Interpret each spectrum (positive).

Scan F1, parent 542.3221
strong (>30%): 146.9820 [C2H5NaO4P+] 86.0966 [C5H12N+]
medium (5-30%): 337.2742 [C21H37O3+] 483.2488 [C23H41NaO7P+ (C3H9N lost)] 81.0702 [C6H9+] 95.0857 [C7H11+] 67.0547 [C5H7+] 69.0703 [C5H9+]
weak (<5%): 83.0858 [C6H11+] 109.1014 [C8H13+] 338.2776 542.3226 [precursor] 359.2557 55.0548
What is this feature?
Likely the lipid LPC 18:2 (C26H50NO7P, [M+Na]+). Estimated probability 0.84. tR 4.8 min.

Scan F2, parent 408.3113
strong (>30%): 355.2637 [C24H35O2+ (2 H2O + NH3 lost)] 337.2528 [C24H33O+ (H9NO3 lost)] 356.2668 373.2746 [C24H37O3+ (H2O + NH3 lost)]
medium (5-30%): 84.0810 85.0286 [C4H5O2+] 408.3099 [precursor] 338.2555 319.2428 [C24H31+ (H11NO4 lost)] 213.1638 [C16H21+] 243.2111 [C18H27+] 374.2771 126.0553 107.0858 [C8H11+]
Annotation?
Tentatively 7alpha-hydroxy-3-oxo-5beta-cholan-24-oate, CC(CCC(=O)O)C1CCC2C3C(O)CC4CC(=O)CCC4(C)C3CCC12C or a related isomer (C24H38O4, [M+NH4]+). Likely class: Steroids and steroid derivatives. Estimated probability 0.66. tR 4.8 min.
Candidates for C24H38O4 [M+NH4]+, with the chance of each: 7alpha-hydroxy-3-oxo-5beta-cholan-24-oate, CC(CCC(=O)O)C1CCC2C3C(O)CC4CC(=O)CCC4(C)C3CCC12C, p=0.40; 12alpha-hydroxy-3-oxo-5beta-cholan-24-oate, CC(CCC(=O)O)C1CCC2C3CCC4CC(=O)CCC4(C)C3CC(O)C12C, p=0.24; 3beta-Hydroxy-11-oxo-5beta-cholan-24-oic Acid, CC(CCC(=O)O)C1CCC2C3CCC4CC(O)CCC4(C)C3C(=O)CC12C, p=0.06; CC(CCC(=O)O)C1CCC2C3CC(=O)C4CC(O)CCC4(C)C3CCC12C, p=0.05; something else, p=0.25

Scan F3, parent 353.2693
strong (>30%): 81.0702 [C6H9+] 261.2218 [C18H29O+ (C3H8O3 lost)] 95.0857 [C7H11+] 67.0547 [C5H7+] 93.0701 [C7H9+] 243.2111 [C18H27+] 121.1014 [C9H13+] 107.0857 [C8H11+] 135.1171 [C10H15+] 109.1014 [C8H13+] 149.1328 [C11H17+] 163.1483 [C12H19+] 79.0546 [C6H7+]
medium (5-30%): 131.0858 [C10H11+]
Best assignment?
A weak lead: MG 18:3, C21H36O4, [M+H]+. Estimated probability 0.57. tR 4.8 min.

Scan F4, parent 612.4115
strong (>30%): 383.3314 [C27H43O+] 401.3423 [C27H45O2+] 141.0185 [C6H5O4+] 231.1747 [C16H23O+]
medium (5-30%): 402.3452 95.0857 [C7H11+] 384.3347 201.1642 [C15H21+] 109.1014 [C8H13+] 213.1642 [C16H21+] 81.0702 [C6H9+] 217.1588 [C15H21O+] 219.1747 [C15H23O+] 337.2735 [C21H37O3+]
Identity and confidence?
C33H58NO9+; most likely C33H54O9 as [M+NH4]+. No structure assigned. Likely class: Steroids and steroid derivatives. Estimated probability 0.88. tR 4.8 min.

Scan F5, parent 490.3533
strong (>30%): 85.0286 [C4H5O2+]
medium (5-30%): 490.3531 [precursor] 60.0813 [C3H10N+] 81.0701 [C6H9+] 95.0857 [C7H11+] 93.0701 [C7H9+] 67.0547 [C5H7+] 91.0545 [C7H7+] 107.0857 [C8H11+] 133.1014 [C10H13+] 79.0545 [C6H7+] 119.0857 [C9H11+] 144.1022 [C7H14NO2+] 135.1170 [C10H15+]
Which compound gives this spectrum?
A weak lead: CAR 22:5;O, C29H47NO5, [M+H]+. Estimated probability 0.82. tR 4.9 min.

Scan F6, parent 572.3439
strong (>30%): 313.2741 [C19H37O3+] 361.2744 [C23H37O3+] 123.0443 [C7H7O2+]
medium (5-30%): 57.0705 [C4H9+] 71.0859 [C5H11+] 95.0857 [C7H11+] 81.0702 [C6H9+] 379.2842 [C23H39O4+] 85.1014 [C6H13+] 314.2776 83.0858 [C6H11+] 362.2781 109.1014 [C8H13+] 147.0443 [C9H7O2+]
Annotation?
C29H50NO10+; most likely C29H46O10 as [M+NH4]+. No structure assigned. Estimated probability 0.89. tR 4.9 min.

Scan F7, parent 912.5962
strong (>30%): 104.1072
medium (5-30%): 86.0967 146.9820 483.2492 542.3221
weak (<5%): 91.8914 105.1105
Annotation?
By mass alone: 104.1072 C5H14NO+, 86.0967 C5H12N+. Commonly read as 104.1072 (choline), though other structures fit. tR 4.9 min.

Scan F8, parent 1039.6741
strong (>30%): 104.1072 [C5H14NO+] 184.0736 [C5H15NO4P+]
medium (5-30%): 86.0967 [C5H12N+] 520.3408 91.8911
weak (<5%): 125.0000 [C2H6O4P+] 60.0813 [C3H10N+] 105.1106
Which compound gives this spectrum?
Tentative composition C52H101N2O14P2+. Estimated probability 0.80. tR 4.9 min.

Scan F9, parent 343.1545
strong (>30%): 163.0757 [C10H11O2+] 105.0337 [C7H5O+]
medium (5-30%): 60.0450 88.0759 282.2800 95.0857 [C7H11+] 164.0791 300.2904 83.0858 [C6H11+] 81.0702 [C6H9+] 97.1013 [C7H13+] 106.0371 186.2218 69.0704 [C5H9+]
Identity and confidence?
Tentatively Di(propylene glycol) dibenzoate, CC(COCC(C)OC(=O)c1ccccc1)OC(=O)c1ccccc1 or a related isomer (C20H22O5, [M+H]+). Estimated probability 0.58. tR 5.0 min.
Candidates for C20H22O5 [M+H]+, with the chance of each: Di(propylene glycol) dibenzoate, CC(COCC(C)OC(=O)c1ccccc1)OC(=O)c1ccccc1, p=0.44; 2-(2-benzoyloxypropoxy)propyl benzoate, CC(COC(=O)c1ccccc1)OCC(C)OC(=O)c1ccccc1, p=0.24; 3-(3-benzoyloxypropoxy)propyl benzoate, O=C(OCCCOCCCOC(=O)c1ccccc1)c1ccccc1, p=0.10; 3-(2-benzoyloxypropoxy)propyl benzoate, CC(COCCCOC(=O)c1ccccc1)OC(=O)c1ccccc1, p=0.03; something else, p=0.19

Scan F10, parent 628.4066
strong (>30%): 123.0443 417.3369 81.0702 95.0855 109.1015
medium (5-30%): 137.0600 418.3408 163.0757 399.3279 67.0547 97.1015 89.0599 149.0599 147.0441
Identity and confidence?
By mass alone: 137.0600 C8H9O2+, 123.0443 C7H7O2+, 109.1015 C8H13+, 97.1015 C7H13+, 95.0855 C7H11+, 89.0599 C4H9O2+, 81.0702 C6H9+, 67.0547 C5H7+. tR 5.0 min.

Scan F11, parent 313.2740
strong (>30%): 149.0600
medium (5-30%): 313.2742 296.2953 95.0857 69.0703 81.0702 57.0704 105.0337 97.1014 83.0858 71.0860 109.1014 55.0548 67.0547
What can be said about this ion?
The ion is C19H37O3+. tR 5.0 min.

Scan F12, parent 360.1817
strong (>30%): 163.0757 [C10H11O2+] 105.0337 [C7H5O+]
medium (5-30%): 164.0790
weak (<5%): 118.0501
Which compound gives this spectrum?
Tentatively Di(propylene glycol) dibenzoate, CC(COCC(C)OC(=O)c1ccccc1)OC(=O)c1ccccc1 (C20H22O5, [M+NH4]+). Likely class: Benzene and substituted derivatives. Estimated probability 0.62. tR 5.0 min.
Candidates for C20H22O5 [M+NH4]+, with the chance of each: Di(propylene glycol) dibenzoate, CC(COCC(C)OC(=O)c1ccccc1)OC(=O)c1ccccc1, p=0.62; 2-(2-benzoyloxypropoxy)propyl benzoate, CC(COC(=O)c1ccccc1)OCC(C)OC(=O)c1ccccc1, p=0.14; 2-(1-benzoyloxypropan-2-yloxy)propyl benzoate, CC(COC(=O)c1ccccc1)OC(C)COC(=O)c1ccccc1, p=0.06; 3-(3-benzoyloxypropoxy)propyl benzoate, O=C(OCCCOCCCOC(=O)c1ccccc1)c1ccccc1, p=0.04; something else, p=0.14

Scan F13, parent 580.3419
strong (>30%): 104.1072 [C5H14NO+] 179.0487 81.0702 [C6H9+] 162.0221 [C5H8NO3S+] 76.0219 [C2H6NS+] 95.0857 [C7H11+]
medium (5-30%): 121.1015 [C9H13+] 109.1014 [C8H13+] 233.0594 107.0857 [C8H11+] 93.0701 [C7H9+] 69.0704 [C5H9+] 141.0187 [C6H5O4+] 86.0967 [C5H12N+]
What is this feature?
Tentatively CC(C)=CCCC(C)=CCCC(C)=CCCC(C)=CCSCC(NC(=O)CCC(N)C(=O)O)C(=O)NCC(=O)O or a related isomer (C30H49N3O6S, [M+H]+). Estimated probability 0.50. tR 5.0 min.
Candidates for C30H49N3O6S [M+H]+, with the chance of each: CC(C)=CCCC(C)=CCCC(C)=CCCC(C)=CCSCC(NC(=O)CCC(N)C(=O)O)C(=O)NCC(=O)O, p=0.50; CC(C)=CCCC(C)=CCCC(C)=CCCC(C)=CCNC(CCC(=O)NC(CS)C(=O)NCC(=O)O)C(=O)O, p=0.08; something else, p=0.42

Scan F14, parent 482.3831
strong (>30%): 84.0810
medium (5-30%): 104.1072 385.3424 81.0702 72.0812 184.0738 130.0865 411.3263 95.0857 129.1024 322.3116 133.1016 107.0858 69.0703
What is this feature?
By mass alone: 133.1016 C10H13+, 130.0865 C6H12NO2+, 129.1024 C6H13N2O+, 107.0858 C8H11+, 104.1072 C5H14NO+, 95.0857 C7H11+, 84.0810 C5H10N+, 81.0702 C6H9+, 72.0812 C4H10N+, 69.0703 C5H9+. Commonly read as 104.1072 (choline), 84.0810 (lysine or pipecolate immonium), though other structures fit. tR 5.0 min.

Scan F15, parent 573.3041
strong (>30%): 313.2742 [C19H37O3+] 155.0107 [C3H8O5P+]
medium (5-30%): 314.2776 57.0705 [C4H9+] 98.9843 [H4O4P+] 71.0860 [C5H11+] 95.0857 [C7H11+] 85.1014 [C6H13+] 81.0702 [C6H9+] 83.0858 [C6H11+] 109.1014 [C8H13+]
weak (<5%): 69.0703 [C5H9+] 67.0547 123.1170
Annotation?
Likely the lipid LPI 16:0 (C25H49O12P, [M+H]+). Estimated probability 0.78. tR 5.0 min.

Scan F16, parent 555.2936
strong (>30%): 155.0107 [C3H8O5P+] 313.2740 [C19H37O3+]
medium (5-30%): 98.9844 [H4O4P+] 57.0705 [C4H9+] 71.0860 [C5H11+] 95.0856 [C7H11+] 81.0702 [C6H9+] 83.0858 [C6H11+] 109.1015 [C8H13+] 85.1014 [C6H13+] 314.2778 84.0810 97.1013 [C7H13+] 69.0704 [C5H9+]
Which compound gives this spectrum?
Likely the lipid LPI 16:0 (C25H49O12P, [M+H-H2O]+). Estimated probability 0.82. tR 5.0 min.

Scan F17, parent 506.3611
strong (>30%): 104.1072 [C5H14NO+]
medium (5-30%): 184.0736 [C5H15NO4P+] 86.0966 [C5H12N+] 125.0002 [C2H6O4P+] 81.0701 [C6H9+]
weak (<5%): 105.1105 109.1014 97.1014 60.0813 506.3576 [precursor]
Which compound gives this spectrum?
Likely the lipid LPC O-18:2 (C26H52NO6P, [M+H]+). Estimated probability 0.75. tR 5.0 min.

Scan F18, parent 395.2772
strong (>30%): 395.2775 [precursor] 85.0287 [C4H5O2+]
medium (5-30%): 337.2380 95.0857 [C7H11+] 81.0701 [C6H9+] 102.0915 379.3146
weak (<5%): 109.1013 [C8H13+] 60.0813 83.0858 [C6H11+] 69.0703 [C5H9+] 89.0598 97.1015 [C7H13+] 104.1071
Annotation?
Tentative composition C21H40NaO5+. Another ion of the same compound would help confirm this. Estimated probability 0.71. tR 5.0 min.

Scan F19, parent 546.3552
strong (>30%): 184.0735 [C5H15NO4P+] 104.1071 [C5H14NO+]
medium (5-30%): 86.0966 [C5H12N+] 146.9819 60.0813 [C3H10N+] 125.0000 [C2H6O4P+]
weak (<5%): 185.0770 105.1105
Annotation?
Likely the lipid LPC 20:3 (C28H52NO7P, [M+H]+). Estimated probability 0.70. tR 5.1 min.

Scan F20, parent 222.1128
strong (>30%): 222.1129 [precursor] 119.0494 [C8H7O+] 58.0657 [C3H8N+] 141.9589 113.9639 178.1229 [C11H16NO+ (CO2 lost)]
medium (5-30%): 159.9694 93.0701 [C7H9+] 165.0549 [C9H9O3+ (C3H7N lost)] 163.0392 [C9H7O3+ (C3H9N lost)] 91.0544 [C7H7+] 121.0650 [C8H9O+] 135.0443 [C8H7O2+ (C4H9NO lost)] 60.0813 [C3H10N+]
Best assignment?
Tentative composition C12H16NO3+. Estimated probability 0.85. tR 5.1 min.

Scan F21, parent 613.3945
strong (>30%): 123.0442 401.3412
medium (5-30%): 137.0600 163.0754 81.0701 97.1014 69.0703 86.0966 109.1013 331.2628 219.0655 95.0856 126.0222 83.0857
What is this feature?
By mass alone: 137.0600 C8H9O2+, 123.0442 C7H7O2+, 109.1013 C8H13+, 97.1014 C7H13+, 95.0856 C7H11+, 86.0966 C5H12N+, 83.0857 C6H11+, 81.0701 C6H9+, 69.0703 C5H9+. tR 5.2 min.

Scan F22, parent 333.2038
strong (>30%): 149.0600 [C9H9O2+] 333.2040 [precursor]
medium (5-30%): 150.0633 105.0337 [C7H5O+]
weak (<5%): 81.0701
What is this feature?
C18H30NaO4+; most likely C18H30O4 as [M+Na]+. No structure assigned. A better scan would help confirm this. Estimated probability 0.72. tR 5.2 min.

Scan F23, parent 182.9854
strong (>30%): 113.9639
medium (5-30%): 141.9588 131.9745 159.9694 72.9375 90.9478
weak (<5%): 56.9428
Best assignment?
Reads as inorganic or metal-containing ion. Estimated probability 0.80. tR 5.2 min.

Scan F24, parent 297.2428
strong (>30%): 95.0857 [C7H11+] 81.0701 [C6H9+] 279.2322 [C18H31O2+ (H2O lost)] 109.1013 [C8H13+] 116.0529 67.0547 [C5H7+] 69.0703 [C5H9+] 107.0857 [C8H11+] 261.2217 [C18H29O+ (2 H2O lost)] 135.1170 [C10H15+] 123.1171 [C9H15+] 149.1327 [C11H17+] 137.0964 [C9H13O+]
medium (5-30%): 83.0858 [C6H11+]
What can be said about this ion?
A weak lead: FA 18:1;O2, C18H34O4, [M+H-H2O]+. Estimated probability 0.54. tR 5.2 min.

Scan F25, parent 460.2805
strong (>30%): 417.2382 [C19H39NaO6P+ (C2H5N lost)] 176.9927 [C3H7NaO5P+]
medium (5-30%): 418.2421 120.9664 195.0034 [C3H9NaO6P+] 145.9981 [C2H6NNaO3P+] 460.2817 [precursor] 399.2281 [C19H37NaO5P+ (C2H7NO lost)]
weak (<5%): 119.0858 [C9H11+] 337.2719 [C19H38NaO3+] 126.0222 85.0287 107.0855
What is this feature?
A weak lead: LPE O-16:1, C21H44NO6P, [M+Na]+. Estimated probability 0.53. tR 5.2 min.

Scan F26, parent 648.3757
strong (>30%): 165.0913 [C10H13O2+]
medium (5-30%): 167.0707 [C9H11O3+] 91.8908 95.0857 [C7H11+] 166.0946 81.0702 [C6H9+] 109.1014 [C8H13+] 89.0598 107.0857 [C8H11+] 205.1229 [C13H17O2+] 119.0859 [C9H11+] 123.1169 [C9H15+] 159.1169 [C12H15+] 133.1013 [C10H13+]
Annotation?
C35H54NO10+; most likely C35H50O10 as [M+NH4]+. No structure assigned. Estimated probability 0.90. tR 5.2 min.

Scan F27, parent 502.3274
strong (>30%): 104.1072 [C5H14NO+]
medium (5-30%): 443.2541 [C21H41NaO6P+ (C3H9N lost)] 86.0967 [C5H12N+] 105.1106 444.2576
weak (<5%): 502.3282 [precursor]
What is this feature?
C24H50NNaO6P+; most likely C24H50NO6P as [M+Na]+. No structure assigned. Likely class: Glycerophospholipids. Estimated probability 1.00. tR 5.2 min.

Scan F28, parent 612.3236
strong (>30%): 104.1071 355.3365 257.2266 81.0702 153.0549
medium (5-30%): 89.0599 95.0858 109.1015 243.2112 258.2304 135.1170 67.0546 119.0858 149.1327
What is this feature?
Ranked ion formulas (unconfirmed): C27H50NO14+, score 0.80. Under C27H50NO14+: peaks explained: 257.2266 C19H29+, 243.2112 C18H27+, 153.0549 C8H9O3+, 149.1327 C11H17+, 135.1170 C10H15+, 119.0858 C9H11+, 109.1015 C8H13+, 95.0858 C7H11+, 89.0599 C4H9O2+, 81.0702 C6H9+, 67.0546 C5H7+. tR 5.3 min.

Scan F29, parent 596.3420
strong (>30%): 141.0184 [C6H5O4+] 95.0857 [C7H11+] 81.0702 [C6H9+] 109.1014 [C8H13+] 119.0859 [C9H11+] 93.0701 [C7H9+] 131.0858 [C10H11+] 133.1015 [C10H13+]
medium (5-30%): 105.0702 [C8H9+] 91.0544 [C7H7+] 369.3526 [C27H45+] 135.1171 [C10H15+] 121.1015 [C9H13+] 104.1072
What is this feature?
Tentative composition C31H50NO10+. A better scan would help confirm this. Estimated probability 0.86. tR 5.3 min.

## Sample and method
Species: Mus musculus
Acquired on: Q Exactive
Material: feces
Method: C18 positive mode DDA Q Exactive
Title: Maternal Infant Mouse Antibiotics
